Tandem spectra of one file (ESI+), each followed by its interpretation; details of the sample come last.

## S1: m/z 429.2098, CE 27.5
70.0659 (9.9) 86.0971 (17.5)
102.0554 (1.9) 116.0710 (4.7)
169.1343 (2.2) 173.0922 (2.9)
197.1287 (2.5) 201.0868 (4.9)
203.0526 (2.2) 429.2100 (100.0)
Low-mass fragments fit 173.0922 C7H13N2O3+, 169.1343 C9H17N2O+, 116.0710 C5H10NO2+, 102.0554 C4H8NO2+, 86.0971 C5H12N+. Commonly read as 86.0971 (leucine or isoleucine immonium), though other structures fit. Formula: undetermined. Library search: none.

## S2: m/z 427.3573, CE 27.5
55.0551 (12.1) [C4H7+] 69.0707 (27.1) [C5H9+]
81.0706 (10.7) [C6H9+] 83.0862 (10.8) [C6H11+]
95.0862 (12.9) [C7H11+] 109.1018 (8.8) [C8H13+]
149.0963 (8.5) [C10H13O+] 165.0912 (100.0) [C10H13O2+]
205.1226 (12.2) [C13H17O2+] 427.3600 (11.7) [precursor]
Likely formula C29H46O2 ([M+H]+, ion C29H47O2+). (p = 0.84).
Chance of each structure for C29H46O2 [M+H]+: CC(C)=CCCC(C)=CCCC(C)CCCC1(C)CCc2c(C)c(O)c(C)c(C)c2O1 0.49; something else 0.51

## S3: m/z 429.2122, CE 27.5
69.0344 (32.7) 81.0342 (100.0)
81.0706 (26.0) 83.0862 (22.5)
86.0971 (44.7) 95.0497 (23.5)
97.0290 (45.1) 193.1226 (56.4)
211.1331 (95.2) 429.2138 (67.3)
Low-mass fragments fit 97.0290 C5H5O2+, 95.0497 C6H7O+, 86.0971 C5H12N+, 83.0862 C6H11+, 81.0706 C6H9+, 81.0342 C5H5O+. Commonly read as 86.0971 (leucine or isoleucine immonium), though other structures fit. Formula candidates: C22H29N4O5+, score 0.08. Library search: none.

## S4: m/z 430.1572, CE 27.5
85.0292 (2.0) 136.0619 (100.0) [C5H6N5+]
268.1038 (4.0) [C9H18NO8+] 430.1570 (3.9) [precursor]
Tentatively Nc1ncnc2c1ncn2C1OC(CO)C(OC2OC(CO)C(O)C(O)C2O)C1O or a related isomer (C16H23N5O9, [M+H]+). Class: Purine nucleosides. (p = 0.51).
Chance of each structure for C16H23N5O9 [M+H]+: Nc1ncnc2c1ncn2C1OC(CO)C(OC2OC(CO)C(O)C(O)C2O)C1O 0.24; Nc1ncnc2c1ncn2C1OC(COC2OC(CO)C(O)C(O)C2O)C(O)C1O (in silico) 0.07; something else 0.69

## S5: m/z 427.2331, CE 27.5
55.0552 (23.1) [C4H7+] 69.0343 (25.6) [C4H5O+]
83.0499 (25.4) [C5H7O+] 85.0291 (56.3) [C4H5O2+]
95.0498 (35.5) [C6H7O+] 97.0290 (16.4) [C5H5O2+]
101.0603 (15.8) [C5H9O2+] 165.1276 (74.7) [C11H17O+]
247.1695 (46.9) [C16H23O2+] 265.1801 (100.0) [C16H25O3+]
Likely formula C22H34O8 ([M+H]+, ion C22H35O8+). (p = 0.75).

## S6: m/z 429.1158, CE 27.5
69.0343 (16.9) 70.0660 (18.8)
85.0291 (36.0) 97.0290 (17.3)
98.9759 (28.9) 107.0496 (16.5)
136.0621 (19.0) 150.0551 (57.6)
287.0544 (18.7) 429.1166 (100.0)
Low-mass fragments fit 150.0551 C8H8NO2+, 136.0621 C5H6N5+, 107.0496 C7H7O+, 97.0290 C5H5O2+, 85.0291 C4H5O2+. Commonly read as 136.0621 (protonated adenine), though other structures fit. Formula: undetermined. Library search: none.

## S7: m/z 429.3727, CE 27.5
57.0708 (5.4) [C4H9+] 81.0706 (4.5) [C6H9+]
109.1016 (5.0) [C8H13+] 137.0961 (9.7) [C9H13O+]
149.0963 (6.8) [C10H13O+] 165.0912 (100.0) [C10H13O2+]
177.0912 (4.3) [C11H13O2+] 191.1066 (4.4) [C12H15O2+]
205.1224 (20.6) [C13H17O2+] 429.3725 (9.6) [precursor]
Likely formula C29H48O2 ([M+H]+, ion C29H49O2+). Class: Prenol lipids. (p = 0.71).
Chance of each structure: Cc1c(C)c2c(c(C)c1O)CCC(C)(C=CCC(C)CCCC(C)CCCC(C)C)O2 as [M+H]+ 0.15; Cc1c(C)c2c(c(C)c1O)CCC(C)(CCCC(C)CCCC(C)CCCC(C)(C)O)O2 as [M+H-H2O]+ 0.06; Cc1c(C)c2c(c(C)c1O)CCC(C)(CCCC(C)CC(O)CC(C)CCCC(C)C)O2 as [M+H-H2O]+ 0.03; something else 0.76

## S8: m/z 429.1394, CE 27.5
69.0343 (31.3) [C4H5O+] 81.0342 (17.3) [C5H5O+]
85.0291 (76.5) [C4H5O2+] 95.0497 (28.6) [C6H7O+]
97.0289 (16.8) [C5H5O2+] 107.0496 (29.6) [C7H7O+]
109.0288 (10.7) [C6H5O2+] 123.0443 (100.0) [C7H7O2+]
127.0392 (24.9) [C6H7O3+] 145.0496 (14.9) [C6H9O4+]
Likely formula C19H24O11 ([M+H]+, ion C19H25O11+). (p = 0.76).

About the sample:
Species named by the depositors: Bletilla striata
Mass spectrometer: Q Exactive
Title: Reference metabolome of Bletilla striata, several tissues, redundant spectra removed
